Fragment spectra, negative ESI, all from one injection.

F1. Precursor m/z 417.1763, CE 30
59.0137 100 C2H3O2-
155.1196 17
201.2355 20
220.8026 19
The ion is C19H29O10-. A better scan would help confirm this. Confidence 0.96. The spectrum may be mixed. Retention 28.7 min.

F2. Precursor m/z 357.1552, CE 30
59.0139 100 C2H3O2-
67.9314 31
72.0924 32
87.0089 51 C3H3O3-
91.9370 42
283.1247 35
The ion is C17H25O8-. A better scan would help confirm this. Confidence 0.94. The spectrum may be mixed. Retention 28.7 min.

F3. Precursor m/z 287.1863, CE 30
59.0138 100 C2H3O2-
77.9880 15
99.0450 16 C5H7O2-
124.0454 12
203.9741 18
223.0368 14
The ion is C15H27O5-. A better scan would help confirm this. Confidence 0.97. The spectrum may be mixed. Retention 28.7 min.

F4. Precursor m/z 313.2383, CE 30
59.0138 100 C2H3O2-
283.1190 15
313.2396 33 C18H33O4- (precursor)
The ion is C18H33O4-. A better scan would help confirm this. Confidence 0.93. The spectrum may be mixed. Retention 28.7 min.

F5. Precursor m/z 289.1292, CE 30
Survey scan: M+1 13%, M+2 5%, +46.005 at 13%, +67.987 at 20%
59.0137 100 C2H3O2-
99.0450 18 C5H7O2-
256.7113 18
273.6948 19
289.1303 22 C13H21O7- (precursor)
Ion formula probably C13H21O7-. Confidence 0.75. Retention 28.7 min.

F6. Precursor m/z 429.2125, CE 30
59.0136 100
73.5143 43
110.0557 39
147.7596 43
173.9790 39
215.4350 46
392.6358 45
Ion formula probably C21H33O9-. This ion alone may not settle the call. Much of the strong signal is not assigned to this ion. The spectrum may be mixed. Retention 28.7 min.

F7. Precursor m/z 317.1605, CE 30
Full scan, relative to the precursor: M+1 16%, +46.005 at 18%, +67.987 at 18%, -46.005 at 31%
57.0347 11 C3H5O-
59.0138 100 C2H3O2-
87.0087 17 C3H3O3-
99.0451 51 C5H7O2-
113.0616 12 C6H9O2-
141.0181 13
196.8277 12
234.9771 23
235.9741 34
317.1587 19 C15H25O7- (precursor)
Ion formula probably C15H25O7-. Confidence 0.84. Retention 28.7 min.

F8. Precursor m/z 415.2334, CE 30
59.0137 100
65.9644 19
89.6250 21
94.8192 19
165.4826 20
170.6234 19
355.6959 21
Ion formula probably C21H35O8-. Much of the strong signal is not assigned to this ion. The spectrum may be mixed. Retention 28.7 min.

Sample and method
Source: Caenorhabditis elegans
Instrument: Thermo Orbitrap ID-X Tribrid
Preparation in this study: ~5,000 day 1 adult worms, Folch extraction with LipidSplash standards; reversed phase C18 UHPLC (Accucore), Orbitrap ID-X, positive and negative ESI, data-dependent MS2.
Run details: genotype: osm-8(dr170) ptr-23(dr180) double mutant; time: day 1 adult; method: negative mode lipidomics, C18; medium: NGM plates with OP50, 51 mM NaCl; material: whole worms (day 1 adults)
Data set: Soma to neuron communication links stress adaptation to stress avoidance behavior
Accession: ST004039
